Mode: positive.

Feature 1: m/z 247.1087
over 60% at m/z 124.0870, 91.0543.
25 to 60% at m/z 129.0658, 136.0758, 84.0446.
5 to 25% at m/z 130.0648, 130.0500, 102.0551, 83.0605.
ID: Likely Antineoplaston A10, O=C1CCC(NC(=O)Cc2ccccc2)C(=O)N1 (C13H14N2O3, [M+H]+). Class: Carboxylic acids and derivatives. RT 4.7 min.
Annotated peaks: 83.0605 C4H7N2+; 84.0446 C4H6NO+; 91.0543 C7H7+ benzyl/tropylium; 102.0551 C4H8NO2+; 129.0658 C5H9N2O2+ from *NC1CCC(=O)NC1=O; 130.0500 C5H8NO3+; 130.0648 C9H8N+; 136.0758 C8H10NO+ from *NC(=O)Cc1ccccc1
Candidates, with the chance of each: Antineoplaston A10, O=C1CCC(NC(=O)Cc2ccccc2)C(=O)N1 as [M+H]+ (77%); Phenylacetylglutamine, NC(=O)CCC(NC(=O)Cc1ccccc1)C(=O)O as [M+H-H2O]+ (14%); not listed (9%)

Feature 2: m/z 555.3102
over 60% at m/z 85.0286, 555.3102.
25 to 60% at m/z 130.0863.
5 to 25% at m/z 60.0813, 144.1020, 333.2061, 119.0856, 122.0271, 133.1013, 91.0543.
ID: Fragments with one fitting formula: 144.1020 C7H14NO2+, 133.1013 C10H13+, 119.0856 C9H11+, 91.0543 C7H7+, 85.0286 C4H5O2+, 60.0813 C3H10N+. Formula candidates: C28H47N2O7S+ (100% of fragment height). RT 4.4 min.

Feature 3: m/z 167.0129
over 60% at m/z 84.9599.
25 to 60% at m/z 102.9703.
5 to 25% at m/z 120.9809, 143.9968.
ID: Reads as inorganic or metal-containing ion. RT 4.7 min.

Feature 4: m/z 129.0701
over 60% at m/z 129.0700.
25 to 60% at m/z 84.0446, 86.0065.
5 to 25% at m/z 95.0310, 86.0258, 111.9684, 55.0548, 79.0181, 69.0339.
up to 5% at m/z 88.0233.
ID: Tentative composition C10H9+. RT 4.8 min.

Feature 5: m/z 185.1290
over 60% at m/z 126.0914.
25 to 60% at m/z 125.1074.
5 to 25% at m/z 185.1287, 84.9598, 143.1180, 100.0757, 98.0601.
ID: [M+H]+ of C9H16N2O2; a weak lead is N-[3-(2-oxopyrrolidin-1-yl)propyl]acetamide, CC(=O)NCCCN1CCCC1=O or something close to it. Class: Pyrrolidines. RT 4.0 min.
Annotated peaks: 98.0601 C5H8NO+; 100.0757 C5H10NO+; 125.1074 C7H13N2+; 126.0914 C7H12NO+; 143.1180 C7H15N2O+; 185.1287 C9H17N2O2+ (precursor)
Candidates for C9H16N2O2 [M+H]+, with the chance of each: N-[3-(2-oxopyrrolidin-1-yl)propyl]acetamide, CC(=O)NCCCN1CCCC1=O (46%); not listed (54%)

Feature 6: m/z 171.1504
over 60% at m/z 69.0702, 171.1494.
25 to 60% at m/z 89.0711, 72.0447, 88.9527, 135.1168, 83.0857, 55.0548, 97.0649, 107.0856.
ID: Fragments with one fitting formula: 97.0649 C6H9O+, 89.0711 C3H9N2O+, 83.0857 C6H11+, 72.0447 C3H6NO+, 69.0702 C5H9+, 55.0548 C4H7+. RT 4.5 min.

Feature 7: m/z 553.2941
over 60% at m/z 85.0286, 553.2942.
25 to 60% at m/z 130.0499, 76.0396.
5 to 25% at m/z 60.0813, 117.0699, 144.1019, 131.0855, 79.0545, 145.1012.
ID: Tentative composition C28H45N2O7S+. This ion alone may not settle the call. RT 4.0 min.
Annotated peaks: 60.0813 C3H10N+; 76.0396 C2H6NO2+; 79.0545 C6H7+; 85.0286 C4H5O2+; 117.0699 C9H9+; 130.0499 C5H8NO3+; 131.0855 C10H11+; 144.1019 C7H14NO2+; 145.1012 C11H13+; 553.2942 C28H45N2O7S+ (precursor)

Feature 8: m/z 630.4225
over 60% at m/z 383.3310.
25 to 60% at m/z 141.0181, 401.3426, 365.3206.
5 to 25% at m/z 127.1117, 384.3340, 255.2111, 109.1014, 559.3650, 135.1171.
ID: Likely formula C33H56O10 ([M+NH4]+, ion C33H60NO10+). RT 4.5 min.

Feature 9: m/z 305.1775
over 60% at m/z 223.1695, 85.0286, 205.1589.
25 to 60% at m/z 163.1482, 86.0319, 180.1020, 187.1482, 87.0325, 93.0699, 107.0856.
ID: Fragments with one fitting formula: 163.1482 C12H19+, 107.0856 C8H11+, 93.0699 C7H9+, 85.0286 C4H5O2+. RT 3.5 min.

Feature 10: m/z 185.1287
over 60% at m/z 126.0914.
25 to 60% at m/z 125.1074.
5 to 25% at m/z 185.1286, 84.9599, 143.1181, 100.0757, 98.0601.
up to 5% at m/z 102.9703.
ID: [M+H]+ of C9H16N2O2; best candidate, uncertain: N-[3-(2-oxopyrrolidin-1-yl)propyl]acetamide, CC(=O)NCCCN1CCCC1=O. RT 4.7 min.
Annotated peaks: 98.0601 C5H8NO+; 100.0757 C5H10NO+; 125.1074 C7H13N2+; 126.0914 C7H12NO+; 143.1181 C7H15N2O+; 185.1286 C9H17N2O2+ (precursor)
Candidates for C9H16N2O2 [M+H]+, with the chance of each: N-[3-(2-oxopyrrolidin-1-yl)propyl]acetamide, CC(=O)NCCCN1CCCC1=O (50%); not listed (50%)

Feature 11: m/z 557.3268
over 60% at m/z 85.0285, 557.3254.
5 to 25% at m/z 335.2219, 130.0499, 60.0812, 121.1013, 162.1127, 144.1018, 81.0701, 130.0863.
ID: Fragments with one fitting formula: 162.1127 C7H16NO3+, 130.0499 C5H8NO3+, 121.1013 C9H13+, 85.0285 C4H5O2+, 81.0701 C6H9+, 60.0812 C3H10N+. RT 4.5 min.

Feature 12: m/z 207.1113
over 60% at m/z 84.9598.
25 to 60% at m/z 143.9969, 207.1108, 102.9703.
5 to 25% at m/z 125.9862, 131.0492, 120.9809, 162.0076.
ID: Tentative composition C9H16N2NaO2+. This ion alone may not settle the call. Some main peaks are unassigned, so the spectrum may be mixed. RT 4.9 min.

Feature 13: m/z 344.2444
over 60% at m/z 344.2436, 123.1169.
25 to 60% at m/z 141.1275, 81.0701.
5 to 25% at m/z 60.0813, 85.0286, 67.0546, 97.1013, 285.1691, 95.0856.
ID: Likely formula C18H33NO5 ([M+H]+, ion C18H34NO5+). RT 3.6 min.
Annotated peaks: 60.0813 C3H10N+; 67.0546 C5H7+; 81.0701 C6H9+; 85.0286 C4H5O2+; 95.0856 C7H11+; 97.1013 C7H13+; 123.1169 C9H15+; 141.1275 C9H17O+; 285.1691 C15H25O5+; 344.2436 C18H34NO5+ (precursor)

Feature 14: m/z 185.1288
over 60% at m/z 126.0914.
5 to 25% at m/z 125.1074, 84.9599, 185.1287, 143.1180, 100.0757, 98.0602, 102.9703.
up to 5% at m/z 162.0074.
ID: [M+H]+ of C9H16N2O2; best candidate, uncertain: N-[3-(2-oxopyrrolidin-1-yl)propyl]acetamide, CC(=O)NCCCN1CCCC1=O. RT 4.5 min.
Annotated peaks: 98.0602 C5H8NO+; 100.0757 C5H10NO+; 125.1074 C7H13N2+; 126.0914 C7H12NO+; 143.1180 C7H15N2O+; 185.1287 C9H17N2O2+ (precursor)
Candidates for C9H16N2O2 [M+H]+, with the chance of each: N-[3-(2-oxopyrrolidin-1-yl)propyl]acetamide, CC(=O)NCCCN1CCCC1=O (50%); not listed (50%)

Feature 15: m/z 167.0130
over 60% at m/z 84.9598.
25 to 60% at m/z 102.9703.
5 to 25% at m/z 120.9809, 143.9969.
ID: Reads as inorganic or metal-containing ion. RT 4.9 min.

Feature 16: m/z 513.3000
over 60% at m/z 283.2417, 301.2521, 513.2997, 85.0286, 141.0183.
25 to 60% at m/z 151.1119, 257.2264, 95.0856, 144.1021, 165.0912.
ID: Tentative composition C27H43O9+. The selected precursor is its M+2 isotope peak. RT 3.8 min.

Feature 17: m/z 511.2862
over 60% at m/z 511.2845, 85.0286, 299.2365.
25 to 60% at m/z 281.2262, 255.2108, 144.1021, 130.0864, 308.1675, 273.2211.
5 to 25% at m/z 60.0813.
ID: Fragments with one fitting formula: 144.1021 C7H14NO2+, 130.0864 C6H12NO2+, 85.0286 C4H5O2+, 60.0813 C3H10N+. RT 3.6 min.

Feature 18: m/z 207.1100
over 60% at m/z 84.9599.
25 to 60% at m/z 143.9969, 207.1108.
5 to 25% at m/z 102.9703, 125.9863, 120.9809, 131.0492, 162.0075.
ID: The ion is C9H16N2NaO2+. This ion alone may not settle the call. Some main peaks are unassigned, so the spectrum may be mixed. RT 4.7 min.

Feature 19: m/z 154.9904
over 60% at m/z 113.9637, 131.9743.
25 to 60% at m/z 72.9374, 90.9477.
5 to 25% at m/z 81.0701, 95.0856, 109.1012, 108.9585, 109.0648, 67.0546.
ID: Reads as inorganic or metal-containing ion. RT 4.8 min.

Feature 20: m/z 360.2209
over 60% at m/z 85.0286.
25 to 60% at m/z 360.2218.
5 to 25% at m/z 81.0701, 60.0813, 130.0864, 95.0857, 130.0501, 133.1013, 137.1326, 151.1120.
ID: Tentative composition C18H34NO4S+. RT 3.7 min.
Annotated peaks: 60.0813 C3H10N+; 81.0701 C6H9+; 85.0286 C4H5O2+; 95.0857 C7H11+; 130.0501 C5H8NO3+; 130.0864 C6H12NO2+; 133.1013 C10H13+; 137.1326 C10H17+; 151.1120 C10H15O+; 360.2218 C18H34NO4S+ (precursor)

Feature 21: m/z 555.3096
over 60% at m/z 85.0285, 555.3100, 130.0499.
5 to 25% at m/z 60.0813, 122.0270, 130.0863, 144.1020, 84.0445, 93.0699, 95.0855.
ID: Tentative composition C28H47N2O7S+. This ion alone may not settle the call. RT 4.1 min.
Annotated peaks: 60.0813 C3H10N+; 84.0445 C4H6NO+; 85.0285 C4H5O2+; 93.0699 C7H9+; 95.0855 C7H11+; 122.0270 C3H8NO2S+; 130.0499 C5H8NO3+; 130.0863 C6H12NO2+; 144.1020 C7H14NO2+; 555.3100 C28H47N2O7S+ (precursor)

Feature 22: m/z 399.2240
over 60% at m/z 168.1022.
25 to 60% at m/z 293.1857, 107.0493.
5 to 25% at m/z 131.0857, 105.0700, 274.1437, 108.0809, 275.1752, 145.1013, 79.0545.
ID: Fragments with one fitting formula: 145.1013 C11H13+, 131.0857 C10H11+, 108.0809 C7H10N+, 107.0493 C7H7O+, 105.0700 C8H9+, 79.0545 C6H7+. Formula candidates: C18H31N4O6+ (100% of fragment height). RT 3.7 min.

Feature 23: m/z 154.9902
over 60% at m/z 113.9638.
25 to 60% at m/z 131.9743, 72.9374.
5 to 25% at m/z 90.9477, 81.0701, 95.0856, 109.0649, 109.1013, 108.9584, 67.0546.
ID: Reads as inorganic or metal-containing ion. RT 4.4 min.

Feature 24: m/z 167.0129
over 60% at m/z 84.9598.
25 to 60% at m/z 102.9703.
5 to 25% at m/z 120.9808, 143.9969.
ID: Reads as inorganic or metal-containing ion. RT 4.4 min.

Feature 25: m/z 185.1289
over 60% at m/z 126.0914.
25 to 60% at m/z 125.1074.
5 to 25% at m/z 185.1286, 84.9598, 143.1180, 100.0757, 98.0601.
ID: Likely formula C9H16N2O2 ([M+H]+, ion C9H17N2O2+). RT 4.2 min.
Annotated peaks: 98.0601 C5H8NO+; 100.0757 C5H10NO+; 125.1074 C7H13N2+; 126.0914 C7H12NO+; 143.1180 C7H15N2O+; 185.1286 C9H17N2O2+ (precursor)
Candidates for C9H16N2O2 [M+H]+, with the chance of each: N-[3-(2-oxopyrrolidin-1-yl)propyl]acetamide, CC(=O)NCCCN1CCCC1=O (51%); not listed (49%)

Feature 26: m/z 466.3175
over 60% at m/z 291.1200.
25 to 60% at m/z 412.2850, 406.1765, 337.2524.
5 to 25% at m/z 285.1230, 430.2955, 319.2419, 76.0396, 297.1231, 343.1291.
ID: The ion is C26H44NO6+. RT 3.8 min.

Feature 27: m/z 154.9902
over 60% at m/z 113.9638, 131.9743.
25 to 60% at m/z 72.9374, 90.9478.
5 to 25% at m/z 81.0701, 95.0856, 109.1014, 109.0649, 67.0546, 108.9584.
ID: Reads as inorganic or metal-containing ion. RT 4.6 min.

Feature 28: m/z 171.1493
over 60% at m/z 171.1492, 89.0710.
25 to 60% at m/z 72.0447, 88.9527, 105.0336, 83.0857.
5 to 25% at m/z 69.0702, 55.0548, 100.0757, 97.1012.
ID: Likely formula C9H18N2O ([M+H]+, ion C9H19N2O+). RT 4.7 min.
Annotated peaks: 55.0548 C4H7+; 69.0702 C5H9+; 72.0447 C3H6NO+; 83.0857 C6H11+; 89.0710 C3H9N2O+; 97.1012 C7H13+; 100.0757 C5H10NO+; 171.1492 C9H19N2O+ (precursor)

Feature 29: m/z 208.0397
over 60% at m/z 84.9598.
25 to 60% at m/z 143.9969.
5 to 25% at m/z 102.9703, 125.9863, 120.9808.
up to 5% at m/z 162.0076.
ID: Probably not a sample metabolite as such: calcium adduct ion, CaC7H10N3O2+. RT 4.7 min.

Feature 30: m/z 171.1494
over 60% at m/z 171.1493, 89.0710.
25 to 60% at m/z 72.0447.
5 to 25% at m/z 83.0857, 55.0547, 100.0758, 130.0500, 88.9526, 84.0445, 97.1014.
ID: [M+H]+ of C9H18N2O; a weak lead is 3-Cyclohexyl-1,1-dimethylurea, CN(C)C(=O)NC1CCCCC1 or something close to it. RT 5.1 min.
Annotated peaks: 55.0547 C4H7+; 72.0447 C3H6NO+; 83.0857 C6H11+; 84.0445 C4H6NO+; 89.0710 C3H9N2O+; 97.1014 C7H13+; 100.0758 C5H10NO+; 171.1493 C9H19N2O+ (precursor)
Candidates for C9H18N2O [M+H]+, with the chance of each: 3-Cyclohexyl-1,1-dimethylurea, CN(C)C(=O)NC1CCCCC1 (44%); not listed (56%)

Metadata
Organism: Homo sapiens
Acquired on: Q Exactive
Extract: methanol
Method: C18 positive ESI, Q Exactive
Material: urine
Clinical group: healthy
Data set: Amerindians UrbanizationGradient
Tags: feces, urine, skin, urban
